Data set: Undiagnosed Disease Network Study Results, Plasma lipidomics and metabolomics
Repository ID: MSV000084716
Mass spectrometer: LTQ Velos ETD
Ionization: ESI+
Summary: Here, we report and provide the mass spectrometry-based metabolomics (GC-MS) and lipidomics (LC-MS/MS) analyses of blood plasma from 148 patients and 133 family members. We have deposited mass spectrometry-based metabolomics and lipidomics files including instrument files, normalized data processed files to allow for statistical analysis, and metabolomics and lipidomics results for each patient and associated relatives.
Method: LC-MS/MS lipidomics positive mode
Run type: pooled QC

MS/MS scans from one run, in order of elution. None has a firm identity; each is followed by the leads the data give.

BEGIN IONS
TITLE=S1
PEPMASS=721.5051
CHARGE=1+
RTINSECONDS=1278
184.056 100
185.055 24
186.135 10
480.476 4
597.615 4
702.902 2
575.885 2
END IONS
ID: Tentative composition C38H73O12+. A better scan would help confirm this.

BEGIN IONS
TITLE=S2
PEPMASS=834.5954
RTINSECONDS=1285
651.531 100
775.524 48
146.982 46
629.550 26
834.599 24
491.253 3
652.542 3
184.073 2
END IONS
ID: Tentative composition C46H86NNaO8P+. Class: Glycerophospholipids.
Peak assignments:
- m/z 146.982 C2H5NaO4P+
- m/z 629.550 C41H73O4+
- m/z 775.524 C43H77NaO8P+ (loss of C3H9N)
- m/z 834.599 precursor

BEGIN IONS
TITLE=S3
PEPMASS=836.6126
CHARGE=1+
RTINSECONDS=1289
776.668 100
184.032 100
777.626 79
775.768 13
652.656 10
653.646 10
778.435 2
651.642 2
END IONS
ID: Tentative composition C48H87NO8P+.

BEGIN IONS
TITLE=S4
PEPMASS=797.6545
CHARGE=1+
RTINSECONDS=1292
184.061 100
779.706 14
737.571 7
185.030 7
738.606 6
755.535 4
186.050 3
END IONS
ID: A weak lead: SM 41:3;O2, C46H89N2O6P, [M+H]+. A better scan would help confirm this.

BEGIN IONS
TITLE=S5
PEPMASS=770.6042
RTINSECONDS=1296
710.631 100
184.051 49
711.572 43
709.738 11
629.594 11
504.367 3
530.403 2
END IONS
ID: Tentative composition C44H85NO7P+.

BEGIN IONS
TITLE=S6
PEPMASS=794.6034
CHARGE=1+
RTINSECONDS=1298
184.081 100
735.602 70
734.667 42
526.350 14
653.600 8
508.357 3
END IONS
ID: Tentative composition C46H85NO7P+. A better scan would help confirm this.

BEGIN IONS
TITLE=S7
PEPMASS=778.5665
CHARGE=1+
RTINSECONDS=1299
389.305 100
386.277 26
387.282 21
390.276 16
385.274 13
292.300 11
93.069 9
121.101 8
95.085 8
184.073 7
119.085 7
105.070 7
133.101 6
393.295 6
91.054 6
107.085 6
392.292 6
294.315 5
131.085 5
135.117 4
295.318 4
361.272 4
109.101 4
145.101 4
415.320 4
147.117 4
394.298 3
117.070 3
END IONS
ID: Small ions: 133.101 C10H13+, 121.101 C9H13+, 119.085 C9H11+, 107.085 C8H11+, 105.070 C8H9+, 95.085 C7H11+, 93.069 C7H9+, 91.054 C7H7+.

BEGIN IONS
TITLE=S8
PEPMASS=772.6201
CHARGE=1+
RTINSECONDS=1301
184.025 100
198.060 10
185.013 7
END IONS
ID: Tentative composition C44H87NO7P+.

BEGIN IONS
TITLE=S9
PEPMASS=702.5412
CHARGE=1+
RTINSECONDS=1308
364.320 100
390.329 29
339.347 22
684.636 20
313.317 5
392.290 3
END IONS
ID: C39H77NO7P+; most likely C39H76NO7P as [M+H]+. No structure assigned. Class: Glycerophospholipids. A better scan would help confirm this.
Peak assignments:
- m/z 364.320 C23H42NO2+

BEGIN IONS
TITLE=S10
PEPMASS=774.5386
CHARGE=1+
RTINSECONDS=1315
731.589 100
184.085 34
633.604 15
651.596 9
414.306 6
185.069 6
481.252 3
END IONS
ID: Ion formula C43H78NNaO7P+; adduct and structure open. This ion alone may not settle the call. Much of the strong signal is not assigned to this ion.

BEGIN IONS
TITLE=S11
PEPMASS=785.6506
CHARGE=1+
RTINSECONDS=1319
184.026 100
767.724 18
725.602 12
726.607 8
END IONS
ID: Tentative composition C45H90N2O6P+.

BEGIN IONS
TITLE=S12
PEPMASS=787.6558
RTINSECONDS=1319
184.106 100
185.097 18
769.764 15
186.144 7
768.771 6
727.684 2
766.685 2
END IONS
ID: Tentative composition C45H90N2O6P+. What was isolated is the M+2 isotope of that ion.

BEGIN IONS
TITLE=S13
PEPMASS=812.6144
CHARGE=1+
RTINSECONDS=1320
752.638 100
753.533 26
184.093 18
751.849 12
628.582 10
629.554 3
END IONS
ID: Tentative composition C46H87NO8P+.

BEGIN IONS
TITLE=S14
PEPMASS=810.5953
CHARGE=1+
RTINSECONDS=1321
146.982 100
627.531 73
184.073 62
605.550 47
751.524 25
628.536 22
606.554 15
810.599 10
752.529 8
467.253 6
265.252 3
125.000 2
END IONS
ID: Ion formula C44H86NNaO8P+; adduct and structure open. A better scan would help confirm this.
Peak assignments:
- m/z 146.982 C2H5NaO4P+
- m/z 467.253 C23H41NaO6P+
- m/z 605.550 C39H73O4+
- m/z 751.524 C41H77NaO8P+ (loss of C3H9N)
- m/z 810.599 precursor

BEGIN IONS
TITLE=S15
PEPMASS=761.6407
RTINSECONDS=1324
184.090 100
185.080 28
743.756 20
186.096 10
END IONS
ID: Tentative composition C43H88N2O6P+. What was isolated is the M+2 isotope of that ion.
